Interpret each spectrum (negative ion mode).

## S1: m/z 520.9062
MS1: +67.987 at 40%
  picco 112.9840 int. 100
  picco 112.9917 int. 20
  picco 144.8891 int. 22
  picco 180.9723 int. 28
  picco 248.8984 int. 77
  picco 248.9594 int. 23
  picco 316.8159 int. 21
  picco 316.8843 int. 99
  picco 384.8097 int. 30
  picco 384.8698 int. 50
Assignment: Reads as inorganic or metal-containing ion. Observed at 267 s. Collision energy 25.

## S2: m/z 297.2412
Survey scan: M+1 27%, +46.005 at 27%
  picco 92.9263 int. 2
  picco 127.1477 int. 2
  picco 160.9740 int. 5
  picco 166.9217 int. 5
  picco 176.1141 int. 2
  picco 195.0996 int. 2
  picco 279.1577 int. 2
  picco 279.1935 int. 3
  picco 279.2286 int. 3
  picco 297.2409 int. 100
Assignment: Tentative composition C18H33O3-. Observed at 268 s. Collision energy 25.

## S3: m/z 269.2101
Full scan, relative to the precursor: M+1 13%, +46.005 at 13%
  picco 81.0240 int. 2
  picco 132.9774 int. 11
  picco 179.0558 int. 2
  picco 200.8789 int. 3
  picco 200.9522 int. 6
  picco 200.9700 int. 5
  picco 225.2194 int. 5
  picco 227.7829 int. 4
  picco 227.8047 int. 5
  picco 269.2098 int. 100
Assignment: Tentative composition C16H29O3-. This scan alone may not settle the call. Observed at 269 s. Collision energy 25.

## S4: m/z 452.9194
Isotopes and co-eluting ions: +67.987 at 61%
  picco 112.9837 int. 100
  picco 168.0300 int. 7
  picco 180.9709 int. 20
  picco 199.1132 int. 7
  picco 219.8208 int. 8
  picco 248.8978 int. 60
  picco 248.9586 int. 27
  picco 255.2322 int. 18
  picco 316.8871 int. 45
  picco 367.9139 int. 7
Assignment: Reads as inorganic or metal-containing ion. Observed at 269 s. Collision energy 25.

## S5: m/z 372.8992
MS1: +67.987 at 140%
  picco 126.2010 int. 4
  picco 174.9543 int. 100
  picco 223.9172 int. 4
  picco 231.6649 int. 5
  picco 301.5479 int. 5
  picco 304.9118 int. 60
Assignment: Reads as inorganic or metal-containing ion. This scan alone may not settle the call. Observed at 270 s. Collision energy 25.

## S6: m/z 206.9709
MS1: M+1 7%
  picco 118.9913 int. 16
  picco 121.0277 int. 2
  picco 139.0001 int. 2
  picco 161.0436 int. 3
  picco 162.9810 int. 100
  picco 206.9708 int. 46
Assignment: Reads as inorganic or metal-containing ion. This scan alone may not settle the call. Observed at 270 s. Collision energy 25.

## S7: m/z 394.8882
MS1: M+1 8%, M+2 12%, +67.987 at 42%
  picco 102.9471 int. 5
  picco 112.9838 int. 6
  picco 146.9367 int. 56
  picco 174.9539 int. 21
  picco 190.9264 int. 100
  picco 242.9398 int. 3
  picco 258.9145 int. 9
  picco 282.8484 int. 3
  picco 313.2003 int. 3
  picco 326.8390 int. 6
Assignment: Reads as inorganic or metal-containing ion. Observed at 270 s. Collision energy 25.

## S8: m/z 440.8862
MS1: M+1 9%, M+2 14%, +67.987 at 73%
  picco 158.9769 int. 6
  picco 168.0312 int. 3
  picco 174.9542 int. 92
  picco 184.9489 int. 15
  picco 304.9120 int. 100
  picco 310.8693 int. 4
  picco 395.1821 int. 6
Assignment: Reads as inorganic or metal-containing ion. Observed at 271 s. Collision energy 25.

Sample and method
Sample origin: Mus musculus
MS platform: Thermo Q Exactive Plus Orbitrap
Genotype: LBP overexpression knock-in (LBP KI/KI)
Time: 16 weeks
Method: negative mode, reversed phase C18
Treatment: normal diet
Material: liver
Sample: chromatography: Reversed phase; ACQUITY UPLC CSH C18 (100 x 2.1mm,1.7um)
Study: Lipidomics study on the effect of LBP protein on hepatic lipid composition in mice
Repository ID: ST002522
